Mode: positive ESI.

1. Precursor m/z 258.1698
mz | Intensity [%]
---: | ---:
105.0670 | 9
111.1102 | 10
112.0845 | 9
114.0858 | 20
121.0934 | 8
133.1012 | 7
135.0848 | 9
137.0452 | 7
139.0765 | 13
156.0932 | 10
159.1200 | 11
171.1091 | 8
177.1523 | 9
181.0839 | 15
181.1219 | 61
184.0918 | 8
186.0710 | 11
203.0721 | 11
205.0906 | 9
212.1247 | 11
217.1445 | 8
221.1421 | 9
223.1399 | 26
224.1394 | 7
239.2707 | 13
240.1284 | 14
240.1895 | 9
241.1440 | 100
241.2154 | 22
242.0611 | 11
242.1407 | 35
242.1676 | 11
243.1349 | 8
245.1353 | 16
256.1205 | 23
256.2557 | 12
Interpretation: Tentative composition C13H24NO4+. Retention 72 s.

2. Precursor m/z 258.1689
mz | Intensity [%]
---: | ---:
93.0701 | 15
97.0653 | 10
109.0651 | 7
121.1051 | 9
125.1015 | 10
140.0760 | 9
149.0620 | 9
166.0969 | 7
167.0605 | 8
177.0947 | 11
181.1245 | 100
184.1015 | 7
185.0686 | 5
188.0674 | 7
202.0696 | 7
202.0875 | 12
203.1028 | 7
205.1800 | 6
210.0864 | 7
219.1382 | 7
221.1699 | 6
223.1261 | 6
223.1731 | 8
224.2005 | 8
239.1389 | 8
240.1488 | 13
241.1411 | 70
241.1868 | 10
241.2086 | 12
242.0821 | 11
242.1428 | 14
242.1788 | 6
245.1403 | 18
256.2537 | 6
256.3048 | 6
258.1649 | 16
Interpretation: Tentative composition C13H24NO4+. Some main peaks are unassigned, so the spectrum may be mixed. Retention 59 s.

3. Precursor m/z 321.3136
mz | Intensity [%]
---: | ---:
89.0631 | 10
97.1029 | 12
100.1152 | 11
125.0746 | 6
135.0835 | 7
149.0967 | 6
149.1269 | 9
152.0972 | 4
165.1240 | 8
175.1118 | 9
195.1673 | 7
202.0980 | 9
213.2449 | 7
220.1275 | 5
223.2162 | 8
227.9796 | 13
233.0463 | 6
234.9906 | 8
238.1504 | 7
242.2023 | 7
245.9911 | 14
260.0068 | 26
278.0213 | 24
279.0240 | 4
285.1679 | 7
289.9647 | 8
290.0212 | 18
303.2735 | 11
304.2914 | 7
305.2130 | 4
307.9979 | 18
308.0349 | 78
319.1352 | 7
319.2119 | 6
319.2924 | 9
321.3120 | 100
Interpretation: By mass alone: 97.1029 C7H13+. Retention 59 s.

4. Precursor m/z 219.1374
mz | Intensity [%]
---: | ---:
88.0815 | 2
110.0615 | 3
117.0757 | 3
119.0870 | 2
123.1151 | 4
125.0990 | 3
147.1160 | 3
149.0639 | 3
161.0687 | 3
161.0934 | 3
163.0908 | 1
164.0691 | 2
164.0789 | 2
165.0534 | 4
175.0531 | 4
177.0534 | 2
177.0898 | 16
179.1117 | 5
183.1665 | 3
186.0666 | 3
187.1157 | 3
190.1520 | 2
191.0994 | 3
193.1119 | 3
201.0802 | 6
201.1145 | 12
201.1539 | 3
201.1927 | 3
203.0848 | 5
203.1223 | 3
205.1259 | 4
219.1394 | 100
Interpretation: Tentative composition C14H19O2+. This spectrum alone may not be enough to confirm it. Retention 60 s.

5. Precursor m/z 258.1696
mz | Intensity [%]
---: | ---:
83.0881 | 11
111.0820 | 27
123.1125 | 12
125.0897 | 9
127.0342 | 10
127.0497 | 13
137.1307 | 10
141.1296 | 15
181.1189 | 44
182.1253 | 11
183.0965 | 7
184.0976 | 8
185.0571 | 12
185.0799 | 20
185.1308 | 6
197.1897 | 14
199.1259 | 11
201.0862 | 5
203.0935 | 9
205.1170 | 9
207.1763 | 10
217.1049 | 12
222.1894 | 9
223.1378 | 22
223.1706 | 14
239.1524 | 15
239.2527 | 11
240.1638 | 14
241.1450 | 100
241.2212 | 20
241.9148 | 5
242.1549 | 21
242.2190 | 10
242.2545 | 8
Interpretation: Tentative composition C13H24NO4+. Some main peaks are unassigned, so the spectrum may be mixed. Retention 70 s.

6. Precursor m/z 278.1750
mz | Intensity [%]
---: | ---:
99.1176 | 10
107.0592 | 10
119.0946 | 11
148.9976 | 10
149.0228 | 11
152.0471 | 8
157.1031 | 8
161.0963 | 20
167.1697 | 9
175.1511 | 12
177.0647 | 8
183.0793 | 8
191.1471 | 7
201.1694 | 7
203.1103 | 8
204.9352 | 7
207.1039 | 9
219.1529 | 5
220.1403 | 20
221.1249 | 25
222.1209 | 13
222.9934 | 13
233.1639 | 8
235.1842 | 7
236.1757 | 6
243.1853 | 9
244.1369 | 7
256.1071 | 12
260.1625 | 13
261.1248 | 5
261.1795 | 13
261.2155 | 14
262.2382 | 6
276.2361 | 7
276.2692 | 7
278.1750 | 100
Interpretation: Tentative composition C16H24NO3+. Retention 61 s.

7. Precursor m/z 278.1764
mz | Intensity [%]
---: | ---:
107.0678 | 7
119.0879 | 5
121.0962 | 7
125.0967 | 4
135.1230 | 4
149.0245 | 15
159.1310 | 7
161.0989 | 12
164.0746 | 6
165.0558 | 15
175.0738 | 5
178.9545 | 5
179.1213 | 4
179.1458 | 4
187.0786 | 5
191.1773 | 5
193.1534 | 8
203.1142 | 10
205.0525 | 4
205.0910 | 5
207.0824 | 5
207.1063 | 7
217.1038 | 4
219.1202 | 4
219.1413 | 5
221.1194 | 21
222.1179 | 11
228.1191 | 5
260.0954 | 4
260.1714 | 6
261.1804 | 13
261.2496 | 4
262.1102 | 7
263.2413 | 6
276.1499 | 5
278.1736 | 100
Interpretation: Candidate ion formulas, none certain: C16H24NO3+ 0.08. Retention 63 s.

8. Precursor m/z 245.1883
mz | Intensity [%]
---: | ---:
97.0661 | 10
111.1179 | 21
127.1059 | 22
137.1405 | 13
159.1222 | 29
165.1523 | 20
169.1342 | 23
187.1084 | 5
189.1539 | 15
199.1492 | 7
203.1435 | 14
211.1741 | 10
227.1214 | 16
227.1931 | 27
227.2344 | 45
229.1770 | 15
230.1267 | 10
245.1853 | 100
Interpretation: Precursor loses C3H6 to 203.1435. By mass alone: 111.1179 C8H15+. Retention 62 s.

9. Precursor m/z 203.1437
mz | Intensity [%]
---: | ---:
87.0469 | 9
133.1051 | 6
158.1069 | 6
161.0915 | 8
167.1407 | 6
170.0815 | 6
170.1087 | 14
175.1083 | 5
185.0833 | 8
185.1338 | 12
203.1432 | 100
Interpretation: Tentative composition C14H19O+. This spectrum alone may not be enough to confirm it. Retention 67 s.

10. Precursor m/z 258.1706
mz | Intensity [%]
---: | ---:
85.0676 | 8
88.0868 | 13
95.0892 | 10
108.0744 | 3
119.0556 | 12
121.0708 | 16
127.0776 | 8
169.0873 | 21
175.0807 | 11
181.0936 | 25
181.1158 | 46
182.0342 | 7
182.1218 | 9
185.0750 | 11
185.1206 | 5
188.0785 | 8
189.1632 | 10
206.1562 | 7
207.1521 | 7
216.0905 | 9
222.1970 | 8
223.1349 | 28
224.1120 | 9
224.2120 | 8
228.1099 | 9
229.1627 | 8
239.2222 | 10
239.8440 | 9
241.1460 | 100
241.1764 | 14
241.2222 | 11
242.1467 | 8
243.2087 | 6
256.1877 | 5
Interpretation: Precursor loses NH3 to 241.1460, H2O + NH3 to 223.1349. By mass alone: 88.0868 C3H10N3+. Retention 68 s.

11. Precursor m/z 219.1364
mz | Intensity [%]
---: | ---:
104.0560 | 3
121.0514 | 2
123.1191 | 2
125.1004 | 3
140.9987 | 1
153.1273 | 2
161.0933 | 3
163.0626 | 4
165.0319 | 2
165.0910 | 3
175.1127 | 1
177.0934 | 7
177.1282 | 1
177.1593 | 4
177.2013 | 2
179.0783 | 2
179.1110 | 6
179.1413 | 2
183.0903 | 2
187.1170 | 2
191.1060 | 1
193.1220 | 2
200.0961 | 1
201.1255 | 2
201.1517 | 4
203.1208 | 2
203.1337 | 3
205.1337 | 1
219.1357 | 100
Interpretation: Precursor loses H2O to 201.1255, C2H4 to 191.1060, C2H2O to 177.1282. Retention 61 s.

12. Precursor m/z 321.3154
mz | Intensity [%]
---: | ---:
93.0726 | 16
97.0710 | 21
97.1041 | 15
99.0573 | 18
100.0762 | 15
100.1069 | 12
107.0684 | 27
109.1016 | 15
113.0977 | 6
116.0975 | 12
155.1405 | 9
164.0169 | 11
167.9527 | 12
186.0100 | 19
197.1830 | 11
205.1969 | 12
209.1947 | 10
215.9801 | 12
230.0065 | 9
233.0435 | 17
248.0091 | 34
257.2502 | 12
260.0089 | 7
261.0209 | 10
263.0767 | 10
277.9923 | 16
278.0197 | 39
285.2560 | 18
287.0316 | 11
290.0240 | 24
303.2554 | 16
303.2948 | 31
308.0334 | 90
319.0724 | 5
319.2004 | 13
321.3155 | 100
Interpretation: By mass alone: 113.0977 C7H13O+, 109.1016 C8H13+. Retention 73 s.

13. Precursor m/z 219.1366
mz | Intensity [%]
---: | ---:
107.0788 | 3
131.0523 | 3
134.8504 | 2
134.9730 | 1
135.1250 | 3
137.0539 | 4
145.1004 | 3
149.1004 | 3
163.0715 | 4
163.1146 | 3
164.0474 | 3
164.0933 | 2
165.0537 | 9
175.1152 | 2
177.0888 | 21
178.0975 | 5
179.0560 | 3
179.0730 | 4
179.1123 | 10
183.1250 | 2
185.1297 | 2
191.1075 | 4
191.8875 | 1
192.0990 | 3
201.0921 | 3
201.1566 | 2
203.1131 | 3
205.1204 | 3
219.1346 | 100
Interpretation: Precursor loses C2H4 to 191.1075, C3H6 to 177.0888. Retention 58 s.

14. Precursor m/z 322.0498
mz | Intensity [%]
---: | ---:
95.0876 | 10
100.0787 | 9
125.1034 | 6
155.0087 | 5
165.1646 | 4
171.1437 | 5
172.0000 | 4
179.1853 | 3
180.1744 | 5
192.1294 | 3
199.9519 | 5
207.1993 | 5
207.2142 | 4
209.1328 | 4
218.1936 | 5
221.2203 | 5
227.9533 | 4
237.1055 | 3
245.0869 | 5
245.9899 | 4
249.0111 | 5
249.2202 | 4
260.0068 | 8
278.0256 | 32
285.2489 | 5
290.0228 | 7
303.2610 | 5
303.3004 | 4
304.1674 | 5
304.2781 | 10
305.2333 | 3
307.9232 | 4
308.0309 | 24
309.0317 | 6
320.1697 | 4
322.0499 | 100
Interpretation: Precursor loses CH4O to 290.0228. Retention 58 s.

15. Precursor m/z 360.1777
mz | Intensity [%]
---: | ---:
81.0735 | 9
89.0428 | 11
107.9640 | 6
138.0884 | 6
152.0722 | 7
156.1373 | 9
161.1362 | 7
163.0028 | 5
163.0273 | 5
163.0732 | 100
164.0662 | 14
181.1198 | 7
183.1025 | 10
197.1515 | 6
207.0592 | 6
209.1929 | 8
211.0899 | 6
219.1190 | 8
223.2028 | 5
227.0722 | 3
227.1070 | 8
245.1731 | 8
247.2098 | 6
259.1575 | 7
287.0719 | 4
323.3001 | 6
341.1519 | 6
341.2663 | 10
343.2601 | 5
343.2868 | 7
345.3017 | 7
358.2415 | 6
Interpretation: The ion is C20H26NO5+. This scan alone may not settle the call. Some main peaks are unassigned, so the spectrum may be mixed. Retention 72 s.

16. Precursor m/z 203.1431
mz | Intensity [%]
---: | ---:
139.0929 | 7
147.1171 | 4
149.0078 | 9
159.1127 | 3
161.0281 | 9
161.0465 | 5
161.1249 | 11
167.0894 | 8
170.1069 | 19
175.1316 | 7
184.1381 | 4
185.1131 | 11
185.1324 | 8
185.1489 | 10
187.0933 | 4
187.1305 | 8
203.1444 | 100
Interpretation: Tentative composition C14H19O+. This spectrum alone may not be enough to confirm it. Retention 66 s.

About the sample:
Organism: Homo sapiens
MS platform: maXis
Study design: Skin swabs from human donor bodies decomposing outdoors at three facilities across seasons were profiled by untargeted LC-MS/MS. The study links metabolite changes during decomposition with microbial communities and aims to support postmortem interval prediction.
This injection: method: reverse phase C18, positive ESI, maXis II; clinical group: deceased; material: skin swab; treatment: decomposition of donor body outdoors; extract: 80% methanol
Dataset: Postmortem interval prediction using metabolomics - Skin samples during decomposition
